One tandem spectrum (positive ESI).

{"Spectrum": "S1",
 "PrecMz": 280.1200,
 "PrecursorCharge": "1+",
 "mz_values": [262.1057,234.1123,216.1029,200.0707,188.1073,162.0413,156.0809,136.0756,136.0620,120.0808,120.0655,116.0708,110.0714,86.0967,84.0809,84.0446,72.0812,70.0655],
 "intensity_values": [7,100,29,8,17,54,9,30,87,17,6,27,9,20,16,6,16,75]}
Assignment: By mass alone: 162.0413 C6H4N5O+, 156.0809 C11H10N+, 136.0756 C8H10NO+, 136.0620 C5H6N5+, 120.0808 C8H10N+, 120.0655 C4H10NO3+, 116.0708 C5H10NO2+, 110.0714 C5H8N3+, 86.0967 C5H12N+, 84.0809 C5H10N+, 84.0446 C4H6NO+, 72.0812 C4H10N+, 70.0655 C4H8N+. Possible markers: 136.0756 (tyrosine immonium), 136.0620 (protonated adenine), 120.0808 (phenylalanine immonium). Retention time: 0.9 min.

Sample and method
Source: Homo sapiens
MS platform: Q Exactive
Preparation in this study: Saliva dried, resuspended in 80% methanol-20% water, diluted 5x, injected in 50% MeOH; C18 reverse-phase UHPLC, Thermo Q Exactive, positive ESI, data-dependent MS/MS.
This injection: time: waking; material: saliva; extract: 80% methanol
Data set: SEED - Saliva Dataset
Repository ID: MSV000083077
